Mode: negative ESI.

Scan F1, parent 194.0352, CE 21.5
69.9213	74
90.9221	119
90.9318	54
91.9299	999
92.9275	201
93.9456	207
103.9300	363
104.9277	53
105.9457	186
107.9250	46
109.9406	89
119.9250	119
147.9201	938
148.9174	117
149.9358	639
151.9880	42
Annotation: Likely inorganic or metal-containing ion. The spectrum may be mixed. Eluted at 6.0 min.

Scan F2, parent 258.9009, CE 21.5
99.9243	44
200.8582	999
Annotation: Likely inorganic or metal-containing ion. This scan alone may not settle the call. Eluted at 6.0 min.

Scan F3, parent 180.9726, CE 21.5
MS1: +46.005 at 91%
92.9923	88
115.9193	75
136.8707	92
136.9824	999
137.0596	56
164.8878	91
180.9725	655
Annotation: Likely inorganic or metal-containing ion. Eluted at 6.0 min.

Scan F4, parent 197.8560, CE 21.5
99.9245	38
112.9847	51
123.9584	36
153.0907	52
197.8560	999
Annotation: Likely inorganic or metal-containing ion. Eluted at 6.0 min.

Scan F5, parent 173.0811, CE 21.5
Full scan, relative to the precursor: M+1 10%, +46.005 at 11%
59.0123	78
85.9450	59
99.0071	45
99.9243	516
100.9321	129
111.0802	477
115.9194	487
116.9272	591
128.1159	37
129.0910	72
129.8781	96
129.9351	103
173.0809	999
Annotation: Likely inorganic or metal-containing ion. Eluted at 6.0 min.

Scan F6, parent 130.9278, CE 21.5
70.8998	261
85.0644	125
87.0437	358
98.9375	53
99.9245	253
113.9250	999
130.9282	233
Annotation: Likely inorganic or metal-containing ion. Eluted at 6.0 min.

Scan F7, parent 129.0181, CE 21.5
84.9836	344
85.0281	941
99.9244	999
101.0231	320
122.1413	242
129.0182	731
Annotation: Likely inorganic or metal-containing ion. This scan alone may not settle the call. The spectrum may be mixed. Eluted at 6.0 min.

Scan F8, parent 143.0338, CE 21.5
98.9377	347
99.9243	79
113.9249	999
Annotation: Likely inorganic or metal-containing ion. The spectrum may be mixed. Eluted at 6.0 min.

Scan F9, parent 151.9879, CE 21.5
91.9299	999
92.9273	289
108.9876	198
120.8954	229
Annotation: Likely inorganic or metal-containing ion. Eluted at 6.0 min.

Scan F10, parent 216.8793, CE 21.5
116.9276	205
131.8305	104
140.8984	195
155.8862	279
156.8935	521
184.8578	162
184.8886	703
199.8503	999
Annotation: Likely inorganic or metal-containing ion. The spectrum may be mixed. Eluted at 6.0 min.

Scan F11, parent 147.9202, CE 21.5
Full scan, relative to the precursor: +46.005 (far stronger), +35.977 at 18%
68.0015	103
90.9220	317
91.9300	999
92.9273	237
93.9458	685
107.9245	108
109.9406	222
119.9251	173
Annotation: Likely inorganic or metal-containing ion. Eluted at 6.1 min.

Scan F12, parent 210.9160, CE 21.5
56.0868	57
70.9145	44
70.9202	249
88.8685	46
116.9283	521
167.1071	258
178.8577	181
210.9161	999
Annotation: Likely inorganic or metal-containing ion. Eluted at 6.1 min.

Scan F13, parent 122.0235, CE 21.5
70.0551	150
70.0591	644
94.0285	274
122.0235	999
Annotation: Likely inorganic or metal-containing ion. This scan alone may not settle the call. Eluted at 6.1 min.

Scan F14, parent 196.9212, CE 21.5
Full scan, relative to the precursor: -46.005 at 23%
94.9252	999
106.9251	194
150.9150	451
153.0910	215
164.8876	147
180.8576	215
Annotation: Likely inorganic or metal-containing ion. Eluted at 6.1 min.

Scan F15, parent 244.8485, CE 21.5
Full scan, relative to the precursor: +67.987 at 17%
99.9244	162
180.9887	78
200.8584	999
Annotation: Likely inorganic or metal-containing ion. This scan alone may not settle the call. Eluted at 6.1 min.

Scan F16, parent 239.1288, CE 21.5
51.0136	58
112.9843	95
135.9229	78
154.0627	147	C8H10O3-•
195.1384	999	C12H19O2- (loss of CO2)
223.0276	138
239.1277	359	C13H19O4- (precursor)
Annotation: Likely formula C13H20O4 ([M-H]-, ion C13H19O4-). This scan alone may not settle the call. Eluted at 6.1 min.
Possible structures for C13H20O4 [M-H]- (probability): CC(C)CC(=O)C1=C(O)C(CC(C)C)OC1=O 6%; CC(C)(C)C(=O)C1(O)OC(=O)C=C1C(C)(C)C (in silico) 6%; not listed 88%

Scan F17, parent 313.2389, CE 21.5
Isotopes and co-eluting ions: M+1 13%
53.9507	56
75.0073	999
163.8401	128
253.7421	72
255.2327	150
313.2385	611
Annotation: Ion formula probably C18H33O4-. Eluted at 6.1 min.

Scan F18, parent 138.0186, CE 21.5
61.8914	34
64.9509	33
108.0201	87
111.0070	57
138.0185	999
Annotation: Likely inorganic or metal-containing ion. This scan alone may not settle the call. Eluted at 6.1 min.

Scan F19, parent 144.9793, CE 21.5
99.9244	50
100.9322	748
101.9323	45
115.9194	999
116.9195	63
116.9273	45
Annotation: Likely inorganic or metal-containing ion. The spectrum may be mixed. Eluted at 6.1 min.

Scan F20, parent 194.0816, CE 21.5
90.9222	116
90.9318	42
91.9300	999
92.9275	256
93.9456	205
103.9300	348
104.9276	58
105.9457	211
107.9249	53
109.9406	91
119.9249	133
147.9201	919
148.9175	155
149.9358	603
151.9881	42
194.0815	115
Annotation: Likely inorganic or metal-containing ion. The spectrum may be mixed. Eluted at 6.1 min.

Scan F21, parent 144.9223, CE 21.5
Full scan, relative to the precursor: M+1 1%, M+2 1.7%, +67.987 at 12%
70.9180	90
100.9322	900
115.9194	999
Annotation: Likely inorganic or metal-containing ion. Eluted at 6.1 min.

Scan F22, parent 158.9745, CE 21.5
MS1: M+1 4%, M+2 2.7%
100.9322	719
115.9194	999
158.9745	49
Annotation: Likely inorganic or metal-containing ion. Eluted at 6.1 min.

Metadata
Sample origin: Solanum lycopersicum
MS platform: Thermo Q Exactive Plus Orbitrap
Strain: Moneymaker
Extract: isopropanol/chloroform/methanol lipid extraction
Treatment: hypoxia (48 h waterlogging)
Material: roots
Method: C30 reversed phase, negative mode
Data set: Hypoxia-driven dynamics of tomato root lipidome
